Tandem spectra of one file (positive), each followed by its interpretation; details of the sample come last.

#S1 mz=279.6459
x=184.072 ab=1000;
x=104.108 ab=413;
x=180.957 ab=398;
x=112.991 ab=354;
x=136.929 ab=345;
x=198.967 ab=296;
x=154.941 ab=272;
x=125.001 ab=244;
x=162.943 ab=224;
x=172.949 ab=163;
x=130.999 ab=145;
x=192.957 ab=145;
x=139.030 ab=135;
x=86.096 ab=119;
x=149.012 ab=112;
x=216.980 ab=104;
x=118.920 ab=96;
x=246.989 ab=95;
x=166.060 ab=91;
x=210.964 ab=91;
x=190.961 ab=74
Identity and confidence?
Likely inorganic or metal-containing ion. This scan alone may not settle the call. Elutes at 6.8 min.

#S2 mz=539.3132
x=483.248 ab=1000 assignment=C23H41NaO7P+ (loss of C4H8);
x=104.106 ab=426;
x=146.981 ab=250 assignment=C2H5NaO4P+;
x=337.273 ab=157 assignment=C21H37O3+;
x=484.251 ab=124;
x=502.329 ab=109;
x=184.073 ab=73;
x=337.203 ab=70;
x=473.198 ab=54;
x=86.096 ab=43;
x=509.782 ab=36;
x=539.312 ab=32 assignment=C27H49NaO7P+ (precursor);
x=503.337 ab=29;
x=439.215 ab=29;
x=338.275 ab=28;
x=212.052 ab=26;
x=510.283 ab=25;
x=455.188 ab=25
What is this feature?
Ion formula probably C27H49NaO7P+. This ion alone may not settle the call. Elutes at 6.8 min.

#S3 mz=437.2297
x=337.177 ab=1000;
x=437.230 ab=578 assignment=C25H34NaO5+ (precursor);
x=338.180 ab=204;
x=393.240 ab=64 assignment=C24H34NaO3+ (loss of CO2);
x=293.186 ab=29;
x=339.184 ab=22;
x=394.239 ab=21
Identity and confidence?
Ion formula probably C25H34NaO5+. Elutes at 7.4 min.

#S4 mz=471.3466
x=471.347 ab=1000 assignment=C30H47O4+ (precursor);
x=189.162 ab=183 assignment=C14H21+;
x=203.176 ab=168;
x=425.343 ab=150;
x=235.170 ab=120 assignment=C15H23O2+;
x=191.177 ab=115 assignment=C14H23+;
x=409.347 ab=102 assignment=C29H45O+ (loss of CH2O3);
x=135.117 ab=89 assignment=C10H15+;
x=175.146 ab=84 assignment=C13H19+;
x=177.161 ab=80;
x=201.161 ab=80;
x=187.147 ab=77 assignment=C14H19+;
x=217.158 ab=74 assignment=C15H21O+;
x=205.159 ab=71 assignment=C14H21O+;
x=161.134 ab=71;
x=426.347 ab=68;
x=410.352 ab=64 assignment=C29H46O+•;
x=407.336 ab=59;
x=149.131 ab=58 assignment=C11H17+;
x=95.085 ab=43 assignment=C7H11+;
x=317.211 ab=39 assignment=C20H29O3+;
x=123.116 ab=39 assignment=C9H15+
Identity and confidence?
Likely formula C30H46O4 ([M+H]+, ion C30H47O4+). Class: Prenol lipids. Elutes at 7.2 min.
Chance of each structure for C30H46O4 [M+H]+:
enoxolone, CC1(C(=O)O)CCC2(C)CCC3(C)C(=CC(=O)C4C5(C)CCC(O)C(C)(C)C5CCC43C)C2C1 48%
Lup-20(29)-en-28-oic acid, 2,3-dihydroxy-, C=C(C)C1CCC2(C(=O)O)CCC3(C)C(=CCC4C5(C)CC(O)C(O)C(C)(C)C5CCC43C)C12 8%
Obtusilin, CC1CCC2(C(=O)O)CCC3(C)C(=CC(=O)C4C5(C)CCC(O)C(C)(C)C5CCC43C)C2C1C 7%
CC1(C)CCC2(C(=O)O)CCC3(C)C(=C2C1)CC(=O)C1C2(C)CCC(O)C(C)(C)C2CCC13C (in silico) 4%
none of these 33%

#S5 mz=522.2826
x=337.272 ab=1000 assignment=C21H37O3+;
x=338.276 ab=244;
x=98.985 ab=166;
x=173.019 ab=146;
x=263.237 ab=127 assignment=C18H31O+;
x=350.269 ab=114 assignment=C21H36NO3+;
x=88.039 ab=96 assignment=C3H6NO2+;
x=155.010 ab=92 assignment=C3H8O5P+;
x=335.159 ab=66 assignment=C15H28O6P+;
x=135.115 ab=58;
x=106.050 ab=57 assignment=C3H8NO3+;
x=339.281 ab=46
Identity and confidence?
Probably LPS 18:2, C24H44NO9P, as [M+H]+. Elutes at 6.7 min.

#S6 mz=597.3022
x=337.274 ab=1000 assignment=C21H37O3+;
x=338.278 ab=199;
x=155.009 ab=106 assignment=C3H8O5P+;
x=95.085 ab=50 assignment=C7H11+;
x=98.983 ab=48 assignment=H4O4P+;
x=263.235 ab=45 assignment=C18H31O+;
x=109.101 ab=38;
x=261.037 ab=34;
x=173.019 ab=33;
x=317.059 ab=30;
x=339.281 ab=30;
x=161.131 ab=25;
x=93.069 ab=24;
x=147.114 ab=23;
x=133.101 ab=22;
x=245.221 ab=22;
x=123.117 ab=22
Which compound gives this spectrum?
A weak lead: LPI 18:2, C27H49O12P, [M+H]+. Elutes at 6.5 min.

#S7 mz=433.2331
x=337.177 ab=1000 assignment=C15H30O6P+ (loss of C4H9NaO);
x=315.195 ab=549;
x=269.188 ab=373;
x=161.095 ab=361 assignment=C11H13O+;
x=297.184 ab=269;
x=147.078 ab=129;
x=316.197 ab=117;
x=270.191 ab=80;
x=393.239 ab=78 assignment=C19H38O6P+ (loss of HNaO);
x=121.101 ab=77 assignment=C9H13+;
x=298.187 ab=70;
x=313.275 ab=57;
x=167.105 ab=50;
x=149.095 ab=49 assignment=C10H13O+;
x=119.087 ab=49;
x=211.148 ab=49 assignment=C16H19+;
x=135.079 ab=43 assignment=C9H11O+;
x=195.003 ab=42 assignment=C3H9NaO6P+;
x=139.113 ab=35;
x=433.230 ab=35 assignment=C19H39NaO7P+ (precursor);
x=293.187 ab=35;
x=133.103 ab=32
What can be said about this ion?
Probably LPA 16:0, C19H39O7P, as [M+Na]+. This scan alone may not settle the call. Elutes at 7.4 min.

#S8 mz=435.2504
x=337.273 ab=1000 assignment=C21H37O3+ (loss of H3PO4);
x=155.011 ab=441 assignment=C3H8O5P+;
x=98.984 ab=326 assignment=H4O4P+;
x=338.277 ab=257;
x=95.085 ab=233 assignment=C7H11+;
x=263.235 ab=201 assignment=C18H31O+;
x=173.020 ab=192 assignment=C3H10O6P+;
x=81.071 ab=142 assignment=C6H9+;
x=245.225 ab=108 assignment=C18H29+;
x=149.129 ab=91;
x=147.114 ab=88;
x=133.102 ab=82 assignment=C10H13+;
x=109.101 ab=67 assignment=C8H13+;
x=105.071 ab=66;
x=119.086 ab=65 assignment=C9H11+;
x=79.055 ab=62 assignment=C6H7+;
x=264.240 ab=60;
x=175.148 ab=57 assignment=C13H19+;
x=107.085 ab=54 assignment=C8H11+;
x=93.072 ab=53;
x=163.148 ab=51 assignment=C12H19+;
x=83.086 ab=47 assignment=C6H11+
What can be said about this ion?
A weak lead: LPA 18:2, C21H39O7P, [M+H]+. Elutes at 7.1 min.

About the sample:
Source given for the study: food metagenome
Mass spectrometer: maXis
Extract: ethanol
Method: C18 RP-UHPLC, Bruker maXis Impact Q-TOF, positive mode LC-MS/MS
Material: food and beverage
Data set: Global Foodomics dataset 3500
